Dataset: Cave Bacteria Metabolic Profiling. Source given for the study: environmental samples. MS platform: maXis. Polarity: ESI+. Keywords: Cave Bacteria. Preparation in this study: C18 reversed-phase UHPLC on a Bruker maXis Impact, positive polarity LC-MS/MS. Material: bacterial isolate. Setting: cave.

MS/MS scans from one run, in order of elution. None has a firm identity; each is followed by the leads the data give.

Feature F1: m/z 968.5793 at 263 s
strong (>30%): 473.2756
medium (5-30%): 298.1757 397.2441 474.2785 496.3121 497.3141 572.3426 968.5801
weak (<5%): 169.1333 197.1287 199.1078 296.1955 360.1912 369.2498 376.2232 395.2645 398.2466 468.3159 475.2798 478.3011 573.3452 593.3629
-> Likely formula C49H77N9O11 ([M+H]+, ion C49H78N9O11+). This scan alone may not settle the call. (p = 0.87).
Candidates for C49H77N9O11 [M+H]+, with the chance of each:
  CC(C)CC(NC(=O)C(Cc1ccccc1)NC(=O)C1CCCN1C(=O)C1CCCN1C(=O)C(NC(=O)C(NC(=O)C(NC(=O)C1CCCN1C(=O)C(N)C(C)O)C(C)C)C(C)C)C(C)C)C(=O)O (0.31)
  none of these (0.69)

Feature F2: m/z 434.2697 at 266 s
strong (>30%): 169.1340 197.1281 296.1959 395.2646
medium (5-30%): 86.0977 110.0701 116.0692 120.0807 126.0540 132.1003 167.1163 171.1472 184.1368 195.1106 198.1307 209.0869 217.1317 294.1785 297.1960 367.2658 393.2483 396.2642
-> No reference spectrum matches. Formula: undetermined. By mass alone: 116.0692 C5H10NO2+, 86.0977 C5H12N+.

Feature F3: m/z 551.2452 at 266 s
strong (>30%): 251.1364 420.1517 [C21H23N3NaO5+] 438.1622 533.2356 [C27H34N4NaO6+] 551.2451 [precursor]
medium (5-30%): 116.0696 [C5H10NO2+] 120.0810 [C8H10N+] 217.1313 227.1183 229.1530 244.1280 255.1124 277.0984 305.0873 306.0900 323.0972 341.1127 364.1987 421.1545 439.1649 505.2365 534.2397
-> Likely formula C27H36N4O7 ([M+Na]+, ion C27H36N4NaO7+). This scan alone may not settle the call. (p = 0.77)

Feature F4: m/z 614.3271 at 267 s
strong (>30%): 183.1495 [C10H19N2O+] 211.1437 [C11H19N2O2+] 261.1344 289.1304
medium (5-30%): 116.0712 [C5H10NO2+] 129.1027 [C6H13N2O+] 155.0806 [C7H11N2O2+] 166.0600 195.1109 215.1356 229.0960 229.1553 [C11H21N2O3+] 230.1569 252.1414 255.1145 262.1368 263.1397 290.1307 [C18H16N3O+] 326.2062 360.1897 386.1800 612.3180
-> Ion formula probably C30H44N7O7+. (p = 0.57)

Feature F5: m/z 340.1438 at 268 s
strong (>30%): 223.0862 [C14H11N2O+] 325.1397 340.1432 [precursor]
medium (5-30%): 110.0736 116.0702 129.1016 130.0657 [C9H8N+] 168.0816 [C12H10N+] 195.0916 [C13H11N2+] 205.0768 [C14H9N2+] 207.0931 [C14H11N2+] 212.0613 222.0783 222.1002 [C14H12N3+] 224.0897 224.1164 [C14H14N3+] 240.0559 241.0528 247.0885 [C16H11N2O+] 258.0595 297.0753 338.1840
-> Ion formula probably C22H18N3O+. (p = 0.57).
Candidates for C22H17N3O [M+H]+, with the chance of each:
  Lysiformine, Oc1cnc(Cc2c[nH]c3ccccc23)cc1-c1c[nH]c2ccccc12 (0.45)
  none of these (0.55)

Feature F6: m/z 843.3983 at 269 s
strong (>30%): 843.3983 [precursor]
medium (5-30%): 229.1533 326.2064 473.2731 474.2743 771.4171
weak (<5%): 209.1284 211.1454 215.1392 217.1319 230.1576 244.1293 245.1170 342.1730 344.1811 360.1886 376.2234 406.2043 427.2542 799.4071 [C40H56N8NaO8+] 822.4233 823.4232
-> Ion formula probably C41H56N8NaO10+. This ion alone may not settle the call. (p = 0.74)

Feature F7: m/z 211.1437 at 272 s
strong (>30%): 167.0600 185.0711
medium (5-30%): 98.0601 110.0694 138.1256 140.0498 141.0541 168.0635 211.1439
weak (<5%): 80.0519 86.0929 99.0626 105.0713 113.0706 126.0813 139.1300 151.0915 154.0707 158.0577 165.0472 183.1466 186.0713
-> The ion is C11H19N2O2+. Some main peaks are unassigned, so the spectrum may be mixed.

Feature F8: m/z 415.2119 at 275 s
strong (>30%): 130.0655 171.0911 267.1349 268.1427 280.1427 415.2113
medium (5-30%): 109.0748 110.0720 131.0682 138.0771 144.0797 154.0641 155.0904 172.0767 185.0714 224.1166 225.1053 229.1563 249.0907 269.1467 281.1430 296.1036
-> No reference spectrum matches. Formula: undetermined.
